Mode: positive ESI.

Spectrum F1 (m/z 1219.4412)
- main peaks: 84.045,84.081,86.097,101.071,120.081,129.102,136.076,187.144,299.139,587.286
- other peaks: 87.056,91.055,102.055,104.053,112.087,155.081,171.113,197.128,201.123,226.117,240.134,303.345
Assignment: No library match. No formula scored well. Low-mass fragments fit 171.113 C8H15N2O2+, 136.076 C8H10NO+, 129.102 C6H13N2O+, 120.081 C8H10N+, 112.087 C5H10N3+, 102.055 C4H8NO2+, 101.071 C4H9N2O+, 91.055 C7H7+, 87.056 C3H7N2O+, 86.097 C5H12N+, 84.081 C5H10N+, 84.045 C4H6NO+. Often a marker: 136.076 (tyrosine immonium), 120.081 (phenylalanine immonium), 86.097 (leucine or isoleucine immonium); isomers are possible. Elutes at 9.9 min.

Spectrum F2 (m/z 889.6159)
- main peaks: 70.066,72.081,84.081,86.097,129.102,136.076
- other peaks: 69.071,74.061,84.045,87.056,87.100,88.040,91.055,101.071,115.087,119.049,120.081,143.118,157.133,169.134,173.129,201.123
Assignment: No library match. No formula scored well. Low-mass fragments fit 136.076 C8H10NO+, 129.102 C6H13N2O+, 101.071 C4H9N2O+, 91.055 C7H7+, 87.056 C3H7N2O+, 86.097 C5H12N+, 84.081 C5H10N+, 84.045 C4H6NO+, 74.061 C3H8NO+, 72.081 C4H10N+, 70.066 C4H8N+, 69.071 C5H9+. Often a marker: 136.076 (tyrosine immonium), 86.097 (leucine or isoleucine immonium), 84.081 (lysine or pipecolate immonium); isomers are possible. Elutes at 9.9 min.

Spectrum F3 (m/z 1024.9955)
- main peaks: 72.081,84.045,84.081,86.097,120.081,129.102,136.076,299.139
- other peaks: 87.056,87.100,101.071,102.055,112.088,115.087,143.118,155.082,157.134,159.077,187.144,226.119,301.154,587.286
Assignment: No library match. No formula scored well. Low-mass fragments fit 159.077 C6H11N2O3+, 157.134 C8H17N2O+, 155.082 C7H11N2O2+, 136.076 C8H10NO+, 129.102 C6H13N2O+, 120.081 C8H10N+, 115.087 C5H11N2O+, 112.088 C5H10N3+, 102.055 C4H8NO2+, 101.071 C4H9N2O+, 87.056 C3H7N2O+, 86.097 C5H12N+, 84.081 C5H10N+, 84.045 C4H6NO+, 72.081 C4H10N+. Often a marker: 136.076 (tyrosine immonium), 120.081 (phenylalanine immonium), 86.097 (leucine or isoleucine immonium); isomers are possible. Elutes at 9.9 min.

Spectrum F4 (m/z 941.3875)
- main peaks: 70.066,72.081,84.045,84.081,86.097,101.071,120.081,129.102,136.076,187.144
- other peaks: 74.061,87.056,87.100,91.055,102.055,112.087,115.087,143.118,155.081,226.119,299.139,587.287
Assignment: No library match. No formula scored well. Low-mass fragments fit 136.076 C8H10NO+, 129.102 C6H13N2O+, 120.081 C8H10N+, 115.087 C5H11N2O+, 112.087 C5H10N3+, 102.055 C4H8NO2+, 101.071 C4H9N2O+, 91.055 C7H7+, 87.056 C3H7N2O+, 86.097 C5H12N+, 84.081 C5H10N+, 84.045 C4H6NO+, 74.061 C3H8NO+, 72.081 C4H10N+, 70.066 C4H8N+. Often a marker: 136.076 (tyrosine immonium), 120.081 (phenylalanine immonium), 86.097 (leucine or isoleucine immonium); isomers are possible. Elutes at 9.9 min.

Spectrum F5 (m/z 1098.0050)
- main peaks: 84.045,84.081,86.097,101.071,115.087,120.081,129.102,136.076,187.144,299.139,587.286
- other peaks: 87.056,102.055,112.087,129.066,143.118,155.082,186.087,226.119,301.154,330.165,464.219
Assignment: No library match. No formula scored well. Low-mass fragments fit 143.118 C7H15N2O+, 136.076 C8H10NO+, 129.102 C6H13N2O+, 129.066 C5H9N2O2+, 120.081 C8H10N+, 115.087 C5H11N2O+, 112.087 C5H10N3+, 102.055 C4H8NO2+, 101.071 C4H9N2O+, 87.056 C3H7N2O+, 86.097 C5H12N+, 84.081 C5H10N+, 84.045 C4H6NO+. Often a marker: 136.076 (tyrosine immonium), 120.081 (phenylalanine immonium), 86.097 (leucine or isoleucine immonium); isomers are possible. Elutes at 10.0 min.

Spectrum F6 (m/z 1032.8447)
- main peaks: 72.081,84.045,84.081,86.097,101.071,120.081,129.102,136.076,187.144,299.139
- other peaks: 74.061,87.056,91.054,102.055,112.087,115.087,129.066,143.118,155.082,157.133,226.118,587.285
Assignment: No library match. No formula scored well. Low-mass fragments fit 155.082 C7H11N2O2+, 136.076 C8H10NO+, 129.102 C6H13N2O+, 120.081 C8H10N+, 115.087 C5H11N2O+, 112.087 C5H10N3+, 102.055 C4H8NO2+, 101.071 C4H9N2O+, 91.054 C7H7+, 87.056 C3H7N2O+, 86.097 C5H12N+, 84.081 C5H10N+, 84.045 C4H6NO+, 74.061 C3H8NO+, 72.081 C4H10N+. Often a marker: 136.076 (tyrosine immonium), 120.081 (phenylalanine immonium), 86.097 (leucine or isoleucine immonium); isomers are possible. Elutes at 10.0 min.

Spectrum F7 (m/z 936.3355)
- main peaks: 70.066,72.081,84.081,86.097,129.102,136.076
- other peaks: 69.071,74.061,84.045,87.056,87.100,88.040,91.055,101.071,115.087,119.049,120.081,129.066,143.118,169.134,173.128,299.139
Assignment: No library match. No formula scored well. Low-mass fragments fit 136.076 C8H10NO+, 129.102 C6H13N2O+, 120.081 C8H10N+, 101.071 C4H9N2O+, 91.055 C7H7+, 87.056 C3H7N2O+, 86.097 C5H12N+, 84.081 C5H10N+, 84.045 C4H6NO+, 74.061 C3H8NO+, 72.081 C4H10N+, 70.066 C4H8N+, 69.071 C5H9+. Often a marker: 136.076 (tyrosine immonium), 86.097 (leucine or isoleucine immonium), 84.081 (lysine or pipecolate immonium); isomers are possible. Elutes at 10.0 min.

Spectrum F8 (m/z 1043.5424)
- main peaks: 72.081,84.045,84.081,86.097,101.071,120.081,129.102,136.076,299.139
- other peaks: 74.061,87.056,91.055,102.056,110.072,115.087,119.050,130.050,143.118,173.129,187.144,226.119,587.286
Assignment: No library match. No formula scored well. Low-mass fragments fit 173.129 C8H17N2O2+, 143.118 C7H15N2O+, 136.076 C8H10NO+, 130.050 C5H8NO3+, 129.102 C6H13N2O+, 120.081 C8H10N+, 115.087 C5H11N2O+, 110.072 C5H8N3+, 101.071 C4H9N2O+, 91.055 C7H7+, 87.056 C3H7N2O+, 86.097 C5H12N+, 84.081 C5H10N+, 84.045 C4H6NO+, 74.061 C3H8NO+, 72.081 C4H10N+. Often a marker: 136.076 (tyrosine immonium), 120.081 (phenylalanine immonium), 86.097 (leucine or isoleucine immonium); isomers are possible. Elutes at 10.0 min.

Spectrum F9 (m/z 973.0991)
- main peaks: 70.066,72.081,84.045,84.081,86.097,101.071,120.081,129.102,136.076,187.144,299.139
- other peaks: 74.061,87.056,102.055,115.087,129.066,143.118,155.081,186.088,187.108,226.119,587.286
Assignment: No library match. No formula scored well. Low-mass fragments fit 136.076 C8H10NO+, 129.102 C6H13N2O+, 129.066 C5H9N2O2+, 120.081 C8H10N+, 115.087 C5H11N2O+, 102.055 C4H8NO2+, 101.071 C4H9N2O+, 87.056 C3H7N2O+, 86.097 C5H12N+, 84.081 C5H10N+, 84.045 C4H6NO+, 74.061 C3H8NO+, 72.081 C4H10N+, 70.066 C4H8N+. Often a marker: 136.076 (tyrosine immonium), 120.081 (phenylalanine immonium), 86.097 (leucine or isoleucine immonium); isomers are possible. Elutes at 10.0 min.

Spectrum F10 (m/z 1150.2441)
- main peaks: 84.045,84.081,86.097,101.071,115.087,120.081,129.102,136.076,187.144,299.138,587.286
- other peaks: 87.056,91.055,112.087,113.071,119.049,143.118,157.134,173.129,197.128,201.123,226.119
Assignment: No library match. No formula scored well. Low-mass fragments fit 173.129 C8H17N2O2+, 157.134 C8H17N2O+, 136.076 C8H10NO+, 129.102 C6H13N2O+, 120.081 C8H10N+, 115.087 C5H11N2O+, 113.071 C5H9N2O+, 112.087 C5H10N3+, 101.071 C4H9N2O+, 91.055 C7H7+, 87.056 C3H7N2O+, 86.097 C5H12N+, 84.081 C5H10N+, 84.045 C4H6NO+. Often a marker: 136.076 (tyrosine immonium), 120.081 (phenylalanine immonium), 86.097 (leucine or isoleucine immonium); isomers are possible. Elutes at 10.0 min.

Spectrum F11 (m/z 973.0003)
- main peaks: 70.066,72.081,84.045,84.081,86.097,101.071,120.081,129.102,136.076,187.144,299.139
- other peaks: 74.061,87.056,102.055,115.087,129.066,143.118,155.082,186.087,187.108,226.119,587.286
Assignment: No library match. No formula scored well. Low-mass fragments fit 155.082 C7H11N2O2+, 143.118 C7H15N2O+, 136.076 C8H10NO+, 129.102 C6H13N2O+, 129.066 C5H9N2O2+, 120.081 C8H10N+, 115.087 C5H11N2O+, 102.055 C4H8NO2+, 101.071 C4H9N2O+, 87.056 C3H7N2O+, 86.097 C5H12N+, 84.081 C5H10N+, 84.045 C4H6NO+, 74.061 C3H8NO+, 72.081 C4H10N+, 70.066 C4H8N+. Often a marker: 136.076 (tyrosine immonium), 120.081 (phenylalanine immonium), 86.097 (leucine or isoleucine immonium); isomers are possible. Elutes at 10.0 min.

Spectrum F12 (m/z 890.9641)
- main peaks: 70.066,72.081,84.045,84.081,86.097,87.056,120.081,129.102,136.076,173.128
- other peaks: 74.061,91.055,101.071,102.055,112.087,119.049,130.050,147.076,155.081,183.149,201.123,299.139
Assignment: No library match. No formula scored well. Low-mass fragments fit 136.076 C8H10NO+, 130.050 C5H8NO3+, 129.102 C6H13N2O+, 120.081 C8H10N+, 112.087 C5H10N3+, 102.055 C4H8NO2+, 101.071 C4H9N2O+, 91.055 C7H7+, 87.056 C3H7N2O+, 86.097 C5H12N+, 84.081 C5H10N+, 84.045 C4H6NO+, 74.061 C3H8NO+, 72.081 C4H10N+, 70.066 C4H8N+. Often a marker: 136.076 (tyrosine immonium), 120.081 (phenylalanine immonium), 86.097 (leucine or isoleucine immonium); isomers are possible. Elutes at 10.1 min.

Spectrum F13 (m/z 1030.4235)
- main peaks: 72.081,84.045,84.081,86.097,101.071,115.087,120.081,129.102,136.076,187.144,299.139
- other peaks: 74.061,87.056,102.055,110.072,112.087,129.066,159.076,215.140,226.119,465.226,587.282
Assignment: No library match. No formula scored well. Low-mass fragments fit 136.076 C8H10NO+, 129.102 C6H13N2O+, 129.066 C5H9N2O2+, 120.081 C8H10N+, 115.087 C5H11N2O+, 112.087 C5H10N3+, 110.072 C5H8N3+, 102.055 C4H8NO2+, 101.071 C4H9N2O+, 86.097 C5H12N+, 84.081 C5H10N+, 84.045 C4H6NO+, 74.061 C3H8NO+, 72.081 C4H10N+. Often a marker: 136.076 (tyrosine immonium), 120.081 (phenylalanine immonium), 86.097 (leucine or isoleucine immonium); isomers are possible. Elutes at 10.1 min.

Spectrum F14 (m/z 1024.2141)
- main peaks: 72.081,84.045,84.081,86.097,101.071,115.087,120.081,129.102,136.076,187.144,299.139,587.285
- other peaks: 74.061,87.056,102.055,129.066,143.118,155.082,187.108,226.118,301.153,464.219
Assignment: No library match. No formula scored well. Low-mass fragments fit 155.082 C7H11N2O2+, 143.118 C7H15N2O+, 136.076 C8H10NO+, 129.102 C6H13N2O+, 129.066 C5H9N2O2+, 120.081 C8H10N+, 115.087 C5H11N2O+, 102.055 C4H8NO2+, 101.071 C4H9N2O+, 87.056 C3H7N2O+, 86.097 C5H12N+, 84.081 C5H10N+, 84.045 C4H6NO+, 74.061 C3H8NO+, 72.081 C4H10N+. Often a marker: 136.076 (tyrosine immonium), 120.081 (phenylalanine immonium), 86.097 (leucine or isoleucine immonium); isomers are possible. Elutes at 10.1 min.

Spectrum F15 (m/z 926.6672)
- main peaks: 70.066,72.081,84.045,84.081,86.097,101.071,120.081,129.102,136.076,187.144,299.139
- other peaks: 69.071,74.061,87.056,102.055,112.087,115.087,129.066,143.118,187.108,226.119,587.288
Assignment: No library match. No formula scored well. Low-mass fragments fit 143.118 C7H15N2O+, 136.076 C8H10NO+, 129.102 C6H13N2O+, 129.066 C5H9N2O2+, 120.081 C8H10N+, 115.087 C5H11N2O+, 112.087 C5H10N3+, 102.055 C4H8NO2+, 101.071 C4H9N2O+, 87.056 C3H7N2O+, 86.097 C5H12N+, 84.081 C5H10N+, 84.045 C4H6NO+, 74.061 C3H8NO+, 72.081 C4H10N+, 70.066 C4H8N+, 69.071 C5H9+. Often a marker: 136.076 (tyrosine immonium), 120.081 (phenylalanine immonium), 86.097 (leucine or isoleucine immonium); isomers are possible. Elutes at 10.2 min.

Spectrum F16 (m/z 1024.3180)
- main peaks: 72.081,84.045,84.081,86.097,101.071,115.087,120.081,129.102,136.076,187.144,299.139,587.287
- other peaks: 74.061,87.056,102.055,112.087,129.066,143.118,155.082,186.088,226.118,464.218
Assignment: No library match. No formula scored well. Low-mass fragments fit 155.082 C7H11N2O2+, 143.118 C7H15N2O+, 136.076 C8H10NO+, 129.102 C6H13N2O+, 129.066 C5H9N2O2+, 120.081 C8H10N+, 115.087 C5H11N2O+, 112.087 C5H10N3+, 102.055 C4H8NO2+, 101.071 C4H9N2O+, 87.056 C3H7N2O+, 86.097 C5H12N+, 84.081 C5H10N+, 84.045 C4H6NO+, 74.061 C3H8NO+, 72.081 C4H10N+. Often a marker: 136.076 (tyrosine immonium), 120.081 (phenylalanine immonium), 86.097 (leucine or isoleucine immonium); isomers are possible. Elutes at 10.2 min.

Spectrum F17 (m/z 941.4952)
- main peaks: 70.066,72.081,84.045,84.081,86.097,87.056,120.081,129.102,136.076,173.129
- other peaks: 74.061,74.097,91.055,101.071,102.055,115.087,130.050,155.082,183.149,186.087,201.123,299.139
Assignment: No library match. No formula scored well. Low-mass fragments fit 173.129 C8H17N2O2+, 155.082 C7H11N2O2+, 136.076 C8H10NO+, 130.050 C5H8NO3+, 129.102 C6H13N2O+, 120.081 C8H10N+, 115.087 C5H11N2O+, 102.055 C4H8NO2+, 101.071 C4H9N2O+, 91.055 C7H7+, 87.056 C3H7N2O+, 86.097 C5H12N+, 84.081 C5H10N+, 84.045 C4H6NO+, 74.097 C4H12N+, 72.081 C4H10N+, 70.066 C4H8N+. Often a marker: 136.076 (tyrosine immonium), 120.081 (phenylalanine immonium), 86.097 (leucine or isoleucine immonium); isomers are possible. Elutes at 10.2 min.

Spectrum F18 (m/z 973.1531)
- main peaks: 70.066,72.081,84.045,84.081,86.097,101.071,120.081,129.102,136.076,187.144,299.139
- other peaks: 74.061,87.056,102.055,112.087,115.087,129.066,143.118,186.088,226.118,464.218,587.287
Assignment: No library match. No formula scored well. Low-mass fragments fit 143.118 C7H15N2O+, 136.076 C8H10NO+, 129.102 C6H13N2O+, 129.066 C5H9N2O2+, 120.081 C8H10N+, 115.087 C5H11N2O+, 112.087 C5H10N3+, 102.055 C4H8NO2+, 101.071 C4H9N2O+, 87.056 C3H7N2O+, 86.097 C5H12N+, 84.081 C5H10N+, 84.045 C4H6NO+, 74.061 C3H8NO+, 72.081 C4H10N+, 70.066 C4H8N+. Often a marker: 136.076 (tyrosine immonium), 120.081 (phenylalanine immonium), 86.097 (leucine or isoleucine immonium); isomers are possible. Elutes at 10.2 min.

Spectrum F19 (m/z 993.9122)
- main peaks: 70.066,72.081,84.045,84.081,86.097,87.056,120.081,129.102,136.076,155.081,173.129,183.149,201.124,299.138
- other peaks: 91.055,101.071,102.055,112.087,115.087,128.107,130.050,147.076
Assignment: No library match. No formula scored well. Low-mass fragments fit 173.129 C8H17N2O2+, 136.076 C8H10NO+, 130.050 C5H8NO3+, 129.102 C6H13N2O+, 128.107 C7H14NO+, 120.081 C8H10N+, 115.087 C5H11N2O+, 112.087 C5H10N3+, 102.055 C4H8NO2+, 101.071 C4H9N2O+, 91.055 C7H7+, 87.056 C3H7N2O+, 86.097 C5H12N+, 84.081 C5H10N+, 84.045 C4H6NO+, 72.081 C4H10N+, 70.066 C4H8N+. Often a marker: 136.076 (tyrosine immonium), 120.081 (phenylalanine immonium), 86.097 (leucine or isoleucine immonium); isomers are possible. Elutes at 10.2 min.

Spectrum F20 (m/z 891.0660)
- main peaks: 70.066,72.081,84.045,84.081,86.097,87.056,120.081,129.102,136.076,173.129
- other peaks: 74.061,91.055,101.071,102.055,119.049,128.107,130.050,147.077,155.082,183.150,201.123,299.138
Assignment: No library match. No formula scored well. Low-mass fragments fit 173.129 C8H17N2O2+, 155.082 C7H11N2O2+, 147.077 C5H11N2O3+, 136.076 C8H10NO+, 130.050 C5H8NO3+, 129.102 C6H13N2O+, 128.107 C7H14NO+, 120.081 C8H10N+, 119.049 C8H7O+, 102.055 C4H8NO2+, 101.071 C4H9N2O+, 91.055 C7H7+, 87.056 C3H7N2O+, 86.097 C5H12N+, 84.081 C5H10N+, 84.045 C4H6NO+, 74.061 C3H8NO+, 72.081 C4H10N+, 70.066 C4H8N+. Often a marker: 136.076 (tyrosine immonium), 120.081 (phenylalanine immonium), 86.097 (leucine or isoleucine immonium); isomers are possible. Elutes at 10.2 min.

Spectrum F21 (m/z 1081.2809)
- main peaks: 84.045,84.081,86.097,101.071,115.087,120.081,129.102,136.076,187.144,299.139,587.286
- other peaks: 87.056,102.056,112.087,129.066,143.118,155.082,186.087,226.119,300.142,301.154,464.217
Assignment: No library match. No formula scored well. Low-mass fragments fit 155.082 C7H11N2O2+, 143.118 C7H15N2O+, 136.076 C8H10NO+, 129.102 C6H13N2O+, 129.066 C5H9N2O2+, 120.081 C8H10N+, 115.087 C5H11N2O+, 112.087 C5H10N3+, 102.056 C4H8NO2+, 101.071 C4H9N2O+, 87.056 C3H7N2O+, 86.097 C5H12N+, 84.081 C5H10N+, 84.045 C4H6NO+. Often a marker: 136.076 (tyrosine immonium), 120.081 (phenylalanine immonium), 86.097 (leucine or isoleucine immonium); isomers are possible. Elutes at 10.2 min.

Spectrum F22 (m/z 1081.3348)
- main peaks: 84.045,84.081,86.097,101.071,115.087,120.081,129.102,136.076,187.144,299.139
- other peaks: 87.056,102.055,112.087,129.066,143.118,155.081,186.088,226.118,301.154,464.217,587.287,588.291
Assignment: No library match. No formula scored well. Low-mass fragments fit 136.076 C8H10NO+, 129.102 C6H13N2O+, 129.066 C5H9N2O2+, 120.081 C8H10N+, 115.087 C5H11N2O+, 112.087 C5H10N3+, 102.055 C4H8NO2+, 101.071 C4H9N2O+, 87.056 C3H7N2O+, 86.097 C5H12N+, 84.081 C5H10N+, 84.045 C4H6NO+. Often a marker: 136.076 (tyrosine immonium), 120.081 (phenylalanine immonium), 86.097 (leucine or isoleucine immonium); isomers are possible. Elutes at 10.3 min.

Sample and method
Sample origin: Nostoc sp. PCC 7120
MS platform: Q Exactive HF
Preparation in this study: Supernatant SPE or methanol-water (4:1) cell pellet extraction; Kinetex C18 micro-flow column, positive ESI, data-dependent MS/MS on Q Exactive HF.
This injection: method: C18 reverse phase, positive ESI, Q Exactive HF; extract: methanol-water (4:1); material: cell pellet
Title: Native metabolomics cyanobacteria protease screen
